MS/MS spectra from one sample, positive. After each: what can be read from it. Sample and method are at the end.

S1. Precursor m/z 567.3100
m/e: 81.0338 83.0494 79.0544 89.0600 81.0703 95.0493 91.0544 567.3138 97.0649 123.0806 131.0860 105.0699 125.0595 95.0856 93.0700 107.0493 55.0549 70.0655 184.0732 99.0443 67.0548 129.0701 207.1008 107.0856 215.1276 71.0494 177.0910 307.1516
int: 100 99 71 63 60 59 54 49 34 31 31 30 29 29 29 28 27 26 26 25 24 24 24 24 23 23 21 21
Fragments with one fitting formula: 131.0860 C10H11+, 129.0701 C10H9+, 123.0806 C8H11O+, 107.0856 C8H11+, 107.0493 C7H7O+, 105.0699 C8H9+, 99.0443 C5H7O2+, 97.0649 C6H9O+, 95.0856 C7H11+, 95.0493 C6H7O+, 93.0700 C7H9+, 91.0544 C7H7+, 89.0600 C4H9O2+, 83.0494 C5H7O+, 81.0703 C6H9+, 81.0338 C5H5O+, 79.0544 C6H7+, 71.0494 C4H7O+, 70.0655 C4H8N+, 67.0548 C5H7+, 55.0549 C4H7+. Possible markers: 91.0544 (benzyl or tropylium), 89.0600 (polyethylene glycol unit), 70.0655 (proline immonium). No confident formula. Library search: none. Elutes at 243 s.

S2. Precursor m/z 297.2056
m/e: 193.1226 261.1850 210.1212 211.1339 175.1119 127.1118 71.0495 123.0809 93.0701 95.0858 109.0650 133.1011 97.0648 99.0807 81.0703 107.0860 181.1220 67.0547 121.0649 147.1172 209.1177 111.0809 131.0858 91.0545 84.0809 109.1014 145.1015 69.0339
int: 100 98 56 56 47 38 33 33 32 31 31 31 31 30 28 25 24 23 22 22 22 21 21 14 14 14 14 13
Mass differences fit 2 H2O to 261.1850. Fragments with one fitting formula: 147.1172 C11H15+, 133.1011 C10H13+, 127.1118 C8H15O+, 123.0809 C8H11O+, 121.0649 C8H9O+, 111.0809 C7H11O+, 109.1014 C8H13+, 109.0650 C7H9O+, 107.0860 C8H11+, 99.0807 C6H11O+, 97.0648 C6H9O+, 95.0858 C7H11+, 93.0701 C7H9+, 91.0545 C7H7+, 84.0809 C5H10N+, 81.0703 C6H9+, 71.0495 C4H7O+, 69.0339 C4H5O+, 67.0547 C5H7+. No confident formula. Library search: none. Elutes at 243 s.

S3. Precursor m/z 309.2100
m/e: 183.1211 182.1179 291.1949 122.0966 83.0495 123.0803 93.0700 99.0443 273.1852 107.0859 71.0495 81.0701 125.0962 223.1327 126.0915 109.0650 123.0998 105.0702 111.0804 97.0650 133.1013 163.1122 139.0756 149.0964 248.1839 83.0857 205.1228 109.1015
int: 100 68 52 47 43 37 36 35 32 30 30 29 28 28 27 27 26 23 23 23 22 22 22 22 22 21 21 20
Fragments with one fitting formula: 133.1013 C10H13+, 122.0966 C8H12N+, 109.1015 C8H13+, 109.0650 C7H9O+, 107.0859 C8H11+, 105.0702 C8H9+, 99.0443 C5H7O2+, 97.0650 C6H9O+, 93.0700 C7H9+, 83.0857 C6H11+, 83.0495 C5H7O+, 81.0701 C6H9+, 71.0495 C4H7O+. No confident formula. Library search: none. Elutes at 243 s.

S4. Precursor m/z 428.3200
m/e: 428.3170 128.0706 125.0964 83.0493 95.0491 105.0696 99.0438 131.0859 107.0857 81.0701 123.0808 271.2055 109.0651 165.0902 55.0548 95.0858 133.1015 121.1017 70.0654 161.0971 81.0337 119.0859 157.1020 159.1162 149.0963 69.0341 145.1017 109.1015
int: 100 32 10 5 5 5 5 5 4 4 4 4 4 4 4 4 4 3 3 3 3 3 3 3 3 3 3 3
Fragments with one fitting formula: 157.1020 C12H13+, 149.0963 C10H13O+, 145.1017 C11H13+, 133.1015 C10H13+, 131.0859 C10H11+, 128.0706 C6H10NO2+, 125.0964 C8H13O+, 123.0808 C8H11O+, 121.1017 C9H13+, 119.0859 C9H11+, 109.1015 C8H13+, 109.0651 C7H9O+, 107.0857 C8H11+, 105.0696 C8H9+, 95.0858 C7H11+, 95.0491 C6H7O+, 83.0493 C5H7O+, 81.0701 C6H9+, 81.0337 C5H5O+, 70.0654 C4H8N+, 69.0341 C4H5O+, 55.0548 C4H7+. No confident formula. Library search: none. Elutes at 244 s.

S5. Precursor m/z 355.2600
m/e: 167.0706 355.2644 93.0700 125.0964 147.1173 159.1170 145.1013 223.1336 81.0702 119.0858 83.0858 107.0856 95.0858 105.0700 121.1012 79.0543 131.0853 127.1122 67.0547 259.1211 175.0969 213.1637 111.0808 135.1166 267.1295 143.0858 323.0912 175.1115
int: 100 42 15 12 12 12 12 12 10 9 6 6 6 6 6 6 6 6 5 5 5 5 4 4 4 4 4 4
Best ion formula, uncertain: C24H35O2+. Elutes at 245 s.

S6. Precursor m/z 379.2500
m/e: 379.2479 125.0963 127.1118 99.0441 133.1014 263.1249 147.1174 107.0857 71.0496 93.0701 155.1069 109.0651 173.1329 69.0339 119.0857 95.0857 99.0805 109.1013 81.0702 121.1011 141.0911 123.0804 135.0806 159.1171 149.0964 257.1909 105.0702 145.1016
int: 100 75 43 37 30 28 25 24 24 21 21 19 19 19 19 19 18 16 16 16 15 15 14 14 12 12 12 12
label: [precursor] [C8H13O+] [C8H15O+] [C5H7O2+] [C10H13+] - [C11H15+] [C8H11+] [C4H7O+] [C7H9+] [C9H15O2+] [C7H9O+] [C13H17+] [C4H5O+] [C9H11+] [C7H11+] [C6H11O+] [C8H13+] [C6H9+] [C9H13+] [C8H13O2+] [C8H11O+] [C9H11O+] [C12H15+] [C10H13O+] [C18H25O+] [C8H9+] [C11H13+]
Likely formula C22H34O5 ([M+H]+, ion C22H35O5+). Confidence 0.76. Elutes at 247 s.

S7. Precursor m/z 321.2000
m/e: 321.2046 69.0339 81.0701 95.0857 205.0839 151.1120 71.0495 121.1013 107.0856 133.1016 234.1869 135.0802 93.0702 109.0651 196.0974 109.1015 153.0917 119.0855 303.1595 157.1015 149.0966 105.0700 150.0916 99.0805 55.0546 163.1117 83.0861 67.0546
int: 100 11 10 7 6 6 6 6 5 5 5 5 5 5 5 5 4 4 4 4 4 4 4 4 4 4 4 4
Fragments with one fitting formula: 157.1015 C12H13+, 151.1120 C10H15O+, 150.0916 C9H12NO+, 149.0966 C10H13O+, 133.1016 C10H13+, 121.1013 C9H13+, 119.0855 C9H11+, 109.1015 C8H13+, 109.0651 C7H9O+, 107.0856 C8H11+, 105.0700 C8H9+, 99.0805 C6H11O+, 95.0857 C7H11+, 93.0702 C7H9+, 83.0861 C6H11+, 81.0701 C6H9+, 71.0495 C4H7O+, 69.0339 C4H5O+, 67.0546 C5H7+, 55.0546 C4H7+. No confident formula. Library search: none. Elutes at 247 s.

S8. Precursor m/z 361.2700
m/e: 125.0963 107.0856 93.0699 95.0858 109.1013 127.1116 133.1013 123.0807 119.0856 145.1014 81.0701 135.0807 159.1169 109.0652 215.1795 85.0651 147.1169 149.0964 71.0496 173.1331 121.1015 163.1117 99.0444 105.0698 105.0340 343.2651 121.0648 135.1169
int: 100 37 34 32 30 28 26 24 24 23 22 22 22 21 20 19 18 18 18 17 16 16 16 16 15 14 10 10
Fragments with one fitting formula: 159.1169 C12H15+, 149.0964 C10H13O+, 147.1169 C11H15+, 145.1014 C11H13+, 135.1169 C10H15+, 135.0807 C9H11O+, 133.1013 C10H13+, 125.0963 C8H13O+, 123.0807 C8H11O+, 121.1015 C9H13+, 121.0648 C8H9O+, 119.0856 C9H11+, 109.1013 C8H13+, 109.0652 C7H9O+, 107.0856 C8H11+, 105.0698 C8H9+, 99.0444 C5H7O2+, 95.0858 C7H11+, 93.0699 C7H9+, 85.0651 C5H9O+, 81.0701 C6H9+, 71.0496 C4H7O+. No confident formula. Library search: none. Elutes at 249 s.

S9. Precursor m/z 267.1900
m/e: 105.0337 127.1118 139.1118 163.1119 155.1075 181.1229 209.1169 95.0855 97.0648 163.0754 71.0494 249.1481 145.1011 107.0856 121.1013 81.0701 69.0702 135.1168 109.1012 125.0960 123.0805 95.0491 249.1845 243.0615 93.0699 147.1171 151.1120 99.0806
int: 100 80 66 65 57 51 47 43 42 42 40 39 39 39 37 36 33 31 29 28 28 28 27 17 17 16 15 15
Fragments with one fitting formula: 147.1171 C11H15+, 135.1168 C10H15+, 121.1013 C9H13+, 109.1012 C8H13+, 107.0856 C8H11+, 95.0855 C7H11+, 93.0699 C7H9+, 81.0701 C6H9+, 69.0702 C5H9+. No confident formula. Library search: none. Elutes at 249 s.

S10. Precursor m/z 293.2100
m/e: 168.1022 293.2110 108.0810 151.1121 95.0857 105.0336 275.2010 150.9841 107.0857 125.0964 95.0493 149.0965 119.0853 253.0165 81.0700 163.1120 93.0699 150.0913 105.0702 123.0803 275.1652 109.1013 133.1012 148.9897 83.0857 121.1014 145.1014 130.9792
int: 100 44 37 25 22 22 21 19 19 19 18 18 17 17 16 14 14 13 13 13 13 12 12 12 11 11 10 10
label: - [precursor] - [C10H15O+] [C7H11+] [C7H5O+] [C18H27O2+ (loss of H2O)] - [C8H11+] [C8H13O+] [C6H7O+] [C10H13O+] [C9H11+] - [C6H9+] [C11H15O+] [C7H9+] - [C8H9+] [C8H11O+] - [C8H13+] [C10H13+] - [C6H11+] [C9H13+] [C11H13+] -
Ion formula C18H29O3+; adduct and structure open. Likely class: Fatty Acyls. Confidence 1.00. Elutes at 257 s.

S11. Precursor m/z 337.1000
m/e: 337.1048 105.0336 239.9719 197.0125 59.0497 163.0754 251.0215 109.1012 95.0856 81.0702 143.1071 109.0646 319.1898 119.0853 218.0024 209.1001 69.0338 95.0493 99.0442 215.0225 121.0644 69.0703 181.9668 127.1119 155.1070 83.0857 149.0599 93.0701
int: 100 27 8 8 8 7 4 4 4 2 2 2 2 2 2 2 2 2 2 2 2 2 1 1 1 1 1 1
Fragments with one fitting formula: 155.1070 C9H15O2+, 143.1071 C8H15O2+, 127.1119 C8H15O+, 119.0853 C9H11+, 109.1012 C8H13+, 99.0442 C5H7O2+, 95.0856 C7H11+, 95.0493 C6H7O+, 93.0701 C7H9+, 83.0857 C6H11+, 81.0702 C6H9+, 69.0703 C5H9+, 69.0338 C4H5O+, 59.0497 C3H7O+. No confident formula. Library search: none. Elutes at 258 s.

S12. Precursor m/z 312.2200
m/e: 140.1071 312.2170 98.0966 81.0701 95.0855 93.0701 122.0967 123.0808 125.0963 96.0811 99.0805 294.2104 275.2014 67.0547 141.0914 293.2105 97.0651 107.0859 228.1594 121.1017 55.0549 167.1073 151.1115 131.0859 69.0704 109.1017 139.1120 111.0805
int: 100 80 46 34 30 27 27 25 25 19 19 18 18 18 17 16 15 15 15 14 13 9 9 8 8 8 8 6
Mass differences fit H2O to 294.2104. Fragments with one fitting formula: 122.0967 C8H12N+, 121.1017 C9H13+, 111.0805 C7H11O+, 109.1017 C8H13+, 107.0859 C8H11+, 99.0805 C6H11O+, 98.0966 C6H12N+, 97.0651 C6H9O+, 96.0811 C6H10N+, 95.0855 C7H11+, 93.0701 C7H9+, 81.0701 C6H9+, 69.0704 C5H9+, 67.0547 C5H7+, 55.0549 C4H7+. No confident formula. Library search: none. Elutes at 265 s.

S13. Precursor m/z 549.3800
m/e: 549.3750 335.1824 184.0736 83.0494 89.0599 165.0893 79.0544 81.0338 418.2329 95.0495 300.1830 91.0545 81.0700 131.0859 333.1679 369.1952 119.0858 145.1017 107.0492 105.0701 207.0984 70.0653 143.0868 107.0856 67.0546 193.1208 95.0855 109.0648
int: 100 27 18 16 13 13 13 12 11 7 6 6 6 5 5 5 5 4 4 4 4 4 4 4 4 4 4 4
Fragments with one fitting formula: 145.1017 C11H13+, 131.0859 C10H11+, 119.0858 C9H11+, 109.0648 C7H9O+, 107.0856 C8H11+, 107.0492 C7H7O+, 105.0701 C8H9+, 95.0855 C7H11+, 95.0495 C6H7O+, 91.0545 C7H7+, 89.0599 C4H9O2+, 83.0494 C5H7O+, 81.0700 C6H9+, 81.0338 C5H5O+, 79.0544 C6H7+, 70.0653 C4H8N+, 67.0546 C5H7+. Possible markers: 91.0545 (benzyl or tropylium), 89.0599 (polyethylene glycol unit), 70.0653 (proline immonium). No confident formula. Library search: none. Elutes at 265 s.

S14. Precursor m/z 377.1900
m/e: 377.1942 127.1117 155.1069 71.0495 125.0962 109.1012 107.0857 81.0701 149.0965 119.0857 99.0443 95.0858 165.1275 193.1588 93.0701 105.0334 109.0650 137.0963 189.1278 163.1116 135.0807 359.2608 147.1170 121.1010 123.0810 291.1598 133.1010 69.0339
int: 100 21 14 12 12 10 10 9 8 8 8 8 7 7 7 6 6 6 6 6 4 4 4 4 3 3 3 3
Fragments with one fitting formula: 165.1275 C11H17O+, 155.1069 C9H15O2+, 149.0965 C10H13O+, 147.1170 C11H15+, 137.0963 C9H13O+, 135.0807 C9H11O+, 133.1010 C10H13+, 127.1117 C8H15O+, 125.0962 C8H13O+, 123.0810 C8H11O+, 121.1010 C9H13+, 119.0857 C9H11+, 109.1012 C8H13+, 109.0650 C7H9O+, 107.0857 C8H11+, 99.0443 C5H7O2+, 95.0858 C7H11+, 93.0701 C7H9+, 81.0701 C6H9+, 71.0495 C4H7O+, 69.0339 C4H5O+. Formula candidates: C16H29N2O8+ (score 0.09, explains 100%). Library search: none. Elutes at 265 s.

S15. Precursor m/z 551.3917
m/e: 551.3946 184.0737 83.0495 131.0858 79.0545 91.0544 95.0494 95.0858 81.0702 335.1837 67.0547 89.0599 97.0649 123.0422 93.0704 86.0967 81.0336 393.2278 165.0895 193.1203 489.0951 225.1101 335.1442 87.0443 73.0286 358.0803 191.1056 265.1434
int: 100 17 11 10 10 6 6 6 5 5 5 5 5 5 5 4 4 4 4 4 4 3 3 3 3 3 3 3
Fragments with one fitting formula: 131.0858 C10H11+, 97.0649 C6H9O+, 95.0858 C7H11+, 95.0494 C6H7O+, 93.0704 C7H9+, 91.0544 C7H7+, 89.0599 C4H9O2+, 87.0443 C4H7O2+, 86.0967 C5H12N+, 83.0495 C5H7O+, 81.0702 C6H9+, 81.0336 C5H5O+, 79.0545 C6H7+, 73.0286 C3H5O2+, 67.0547 C5H7+. Possible markers: 91.0544 (benzyl or tropylium), 89.0599 (polyethylene glycol unit). No confident formula. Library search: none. Elutes at 268 s.

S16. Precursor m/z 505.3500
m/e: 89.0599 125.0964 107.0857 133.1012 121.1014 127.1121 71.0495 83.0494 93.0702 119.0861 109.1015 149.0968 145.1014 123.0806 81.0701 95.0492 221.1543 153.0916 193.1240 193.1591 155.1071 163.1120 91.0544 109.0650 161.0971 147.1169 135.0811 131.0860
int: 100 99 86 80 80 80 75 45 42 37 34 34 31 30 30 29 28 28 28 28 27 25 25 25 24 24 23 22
Fragments with one fitting formula: 163.1120 C11H15O+, 155.1071 C9H15O2+, 153.0916 C9H13O2+, 149.0968 C10H13O+, 147.1169 C11H15+, 145.1014 C11H13+, 135.0811 C9H11O+, 133.1012 C10H13+, 131.0860 C10H11+, 127.1121 C8H15O+, 125.0964 C8H13O+, 123.0806 C8H11O+, 121.1014 C9H13+, 119.0861 C9H11+, 109.1015 C8H13+, 109.0650 C7H9O+, 107.0857 C8H11+, 95.0492 C6H7O+, 93.0702 C7H9+, 91.0544 C7H7+, 89.0599 C4H9O2+, 83.0494 C5H7O+, 81.0701 C6H9+, 71.0495 C4H7O+. Possible markers: 91.0544 (benzyl or tropylium), 89.0599 (polyethylene glycol unit). Formula candidates: C30H49O6+ (score 0.27, explains 96%). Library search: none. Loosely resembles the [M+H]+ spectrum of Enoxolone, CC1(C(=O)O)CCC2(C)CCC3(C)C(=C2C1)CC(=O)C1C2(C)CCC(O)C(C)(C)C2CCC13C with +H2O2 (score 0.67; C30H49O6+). Elutes at 269 s.

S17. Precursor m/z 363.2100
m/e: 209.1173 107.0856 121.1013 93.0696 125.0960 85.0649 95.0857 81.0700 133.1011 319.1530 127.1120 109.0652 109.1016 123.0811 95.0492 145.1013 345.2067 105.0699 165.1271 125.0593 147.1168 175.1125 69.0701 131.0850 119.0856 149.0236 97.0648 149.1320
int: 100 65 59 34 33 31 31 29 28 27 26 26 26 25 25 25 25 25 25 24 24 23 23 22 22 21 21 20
Fragments with one fitting formula: 149.1320 C11H17+, 147.1168 C11H15+, 145.1013 C11H13+, 133.1011 C10H13+, 131.0850 C10H11+, 127.1120 C8H15O+, 123.0811 C8H11O+, 121.1013 C9H13+, 119.0856 C9H11+, 109.1016 C8H13+, 109.0652 C7H9O+, 107.0856 C8H11+, 105.0699 C8H9+, 97.0648 C6H9O+, 95.0857 C7H11+, 95.0492 C6H7O+, 93.0696 C7H9+, 85.0649 C5H9O+, 81.0700 C6H9+, 69.0701 C5H9+. No confident formula. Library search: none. Elutes at 274 s.

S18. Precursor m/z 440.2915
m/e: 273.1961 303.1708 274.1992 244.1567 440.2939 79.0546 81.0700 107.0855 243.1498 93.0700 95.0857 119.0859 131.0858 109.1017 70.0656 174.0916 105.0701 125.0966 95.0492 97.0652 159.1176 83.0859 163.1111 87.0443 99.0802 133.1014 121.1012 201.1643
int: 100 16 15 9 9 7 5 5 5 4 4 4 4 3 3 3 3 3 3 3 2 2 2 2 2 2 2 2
Fragments with one fitting formula: 107.0855 C8H11+, 81.0700 C6H9+, 79.0546 C6H7+. Formula candidates: C26H38N3O3+ (score 0.12, explains 93%). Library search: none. Elutes at 275 s.

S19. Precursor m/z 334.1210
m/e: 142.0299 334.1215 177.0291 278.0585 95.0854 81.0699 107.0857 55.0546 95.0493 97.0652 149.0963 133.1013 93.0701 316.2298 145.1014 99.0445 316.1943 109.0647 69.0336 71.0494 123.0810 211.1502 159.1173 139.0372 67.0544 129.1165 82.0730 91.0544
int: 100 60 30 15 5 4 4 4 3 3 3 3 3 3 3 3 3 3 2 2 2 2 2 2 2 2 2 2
label: - [precursor] [C4H11NaO4P+] [C8H18NNaO4PS+ (loss of C4H8)] [C7H11+] - - - - - - - - - - - - - - - - - - - - - - -
Likely formula C12H26NO4PS ([M+Na]+, ion C12H26NNaO4PS+). Another ion of the same compound would help confirm this. Confidence 0.83. Elutes at 276 s.

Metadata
Source: Homo sapiens
MS platform: Q Exactive
Run details: extract: 100% water; swab type: S2; method: C18 RP-UHPLC Q Exactive positive; material: feces
Project: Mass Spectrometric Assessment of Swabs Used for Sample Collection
